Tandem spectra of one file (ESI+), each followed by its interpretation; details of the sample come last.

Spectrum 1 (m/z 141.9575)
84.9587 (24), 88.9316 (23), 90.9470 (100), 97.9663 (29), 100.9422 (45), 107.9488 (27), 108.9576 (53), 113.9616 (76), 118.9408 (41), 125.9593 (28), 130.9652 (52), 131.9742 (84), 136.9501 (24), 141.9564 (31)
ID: Reads as inorganic or metal-containing ion. Confidence 0.80. Retention 609 s.

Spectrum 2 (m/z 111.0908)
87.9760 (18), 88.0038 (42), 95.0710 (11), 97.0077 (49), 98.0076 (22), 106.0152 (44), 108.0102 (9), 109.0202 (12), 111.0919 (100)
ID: Ion formula probably C6H11N2+. A better scan would help confirm this. Some main peaks are unassigned, so the spectrum may be mixed. Retention 589 s.

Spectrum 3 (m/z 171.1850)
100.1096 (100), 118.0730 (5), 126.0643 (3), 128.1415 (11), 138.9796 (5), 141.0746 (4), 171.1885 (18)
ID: The ion is C10H23N2+. A better scan would help confirm this. Some main peaks are unassigned, so the spectrum may be mixed. Retention 601 s.

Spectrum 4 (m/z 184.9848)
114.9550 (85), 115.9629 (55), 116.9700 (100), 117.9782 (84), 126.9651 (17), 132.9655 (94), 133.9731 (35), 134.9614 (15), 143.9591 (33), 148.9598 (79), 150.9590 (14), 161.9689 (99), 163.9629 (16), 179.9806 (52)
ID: Reads as inorganic or metal-containing ion. Confidence 0.80. Retention 603 s.

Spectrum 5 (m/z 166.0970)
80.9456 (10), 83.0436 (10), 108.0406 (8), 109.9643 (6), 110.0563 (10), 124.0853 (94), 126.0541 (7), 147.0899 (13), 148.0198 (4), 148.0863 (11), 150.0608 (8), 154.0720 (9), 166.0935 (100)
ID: Mass differences fit H2O to 148.0863, C2H2O to 124.0853. Ranked ion formulas (unconfirmed): C8H12N3O+ (score 0.57, explains 31%). Top candidate: [M+H]+ of C8H11N3O. Retention 561 s.

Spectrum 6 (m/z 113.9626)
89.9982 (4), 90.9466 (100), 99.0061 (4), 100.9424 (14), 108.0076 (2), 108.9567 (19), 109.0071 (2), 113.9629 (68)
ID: Reads as inorganic or metal-containing ion. A better scan would help confirm this. Confidence 0.78. Retention 607 s.

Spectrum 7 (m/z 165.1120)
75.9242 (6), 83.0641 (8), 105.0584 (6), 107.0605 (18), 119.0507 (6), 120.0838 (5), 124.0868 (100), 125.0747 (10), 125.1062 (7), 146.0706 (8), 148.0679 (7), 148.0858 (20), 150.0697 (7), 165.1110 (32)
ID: Mass differences fit NH3 to 148.0858. Ion formula probably C8H13N4+. A better scan would help confirm this. Confidence 0.84. Retention 601 s.

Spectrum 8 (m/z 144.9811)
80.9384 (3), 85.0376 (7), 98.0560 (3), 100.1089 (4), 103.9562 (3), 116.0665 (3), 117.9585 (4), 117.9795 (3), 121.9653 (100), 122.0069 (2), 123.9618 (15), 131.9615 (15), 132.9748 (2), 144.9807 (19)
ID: Reads as inorganic or metal-containing ion. Confidence 0.80. Retention 560 s.

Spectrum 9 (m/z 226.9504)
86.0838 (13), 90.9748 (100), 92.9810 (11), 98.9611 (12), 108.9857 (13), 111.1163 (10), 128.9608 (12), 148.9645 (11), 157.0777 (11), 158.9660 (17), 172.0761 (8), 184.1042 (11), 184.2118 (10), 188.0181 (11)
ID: Probably not a sample metabolite as such: salt cluster ion, C3HO4F3Na3+. A better scan would help confirm this. Confidence 0.95. Retention 596 s.

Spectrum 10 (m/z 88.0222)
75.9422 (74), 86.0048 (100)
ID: Ion formula probably C3H6NS+. A better scan would help confirm this. Retention 605 s.

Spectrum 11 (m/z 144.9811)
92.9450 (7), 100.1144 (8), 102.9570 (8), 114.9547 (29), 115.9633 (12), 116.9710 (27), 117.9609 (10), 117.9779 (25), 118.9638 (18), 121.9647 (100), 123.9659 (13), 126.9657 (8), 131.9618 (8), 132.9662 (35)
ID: Reads as inorganic or metal-containing ion. A better scan would help confirm this. Confidence 0.78. Retention 602 s.

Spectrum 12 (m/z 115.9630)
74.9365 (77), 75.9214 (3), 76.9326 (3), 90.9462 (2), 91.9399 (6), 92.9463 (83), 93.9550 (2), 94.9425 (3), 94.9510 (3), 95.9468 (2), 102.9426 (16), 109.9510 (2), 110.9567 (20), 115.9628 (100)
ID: Reads as inorganic or metal-containing ion. Confidence 0.80. Retention 603 s.

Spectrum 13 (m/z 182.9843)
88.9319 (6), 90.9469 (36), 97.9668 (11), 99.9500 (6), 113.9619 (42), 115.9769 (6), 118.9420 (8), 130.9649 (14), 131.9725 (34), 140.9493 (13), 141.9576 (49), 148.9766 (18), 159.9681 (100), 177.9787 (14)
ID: Reads as inorganic or metal-containing ion. Confidence 0.80. Retention 609 s.

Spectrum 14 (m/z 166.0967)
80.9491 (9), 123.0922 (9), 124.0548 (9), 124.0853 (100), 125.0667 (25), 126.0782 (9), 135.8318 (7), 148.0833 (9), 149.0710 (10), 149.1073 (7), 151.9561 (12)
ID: Mass differences fit C2H2O to 124.0853. Likely formula C8H11N3O ([M+H]+, ion C8H12N3O+). Likely class: Organonitrogen compounds. A better scan would help confirm this. Confidence 0.91. Retention 595 s.
Possible structures for C8H11N3O [M+H]+ (probability): N-(2,5-dimethylpyrimidin-4-yl)acetamide, CC(=O)Nc1nc(C)ncc1C (in silico): 7% | N-(2,6-dimethylpyrimidin-4-yl)acetamide, CC(=O)Nc1cc(C)nc(C)n1 (in silico): 6% | N-(4,6-dimethylpyrimidin-2-yl)acetamide, CC(=O)Nc1nc(C)cc(C)n1: 5% | other: 82%

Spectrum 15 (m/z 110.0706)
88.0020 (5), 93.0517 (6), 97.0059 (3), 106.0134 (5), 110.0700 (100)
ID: Ion formula probably C5H8N3+. Retention 600 s.

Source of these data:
Study organism: Escherichia coli
Instrument: maXis 4G
Preparation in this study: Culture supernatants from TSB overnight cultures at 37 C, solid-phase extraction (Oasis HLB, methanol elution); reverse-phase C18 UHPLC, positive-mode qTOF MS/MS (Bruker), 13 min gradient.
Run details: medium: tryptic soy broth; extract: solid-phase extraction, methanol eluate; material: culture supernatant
Title: AMG Bloom Attack
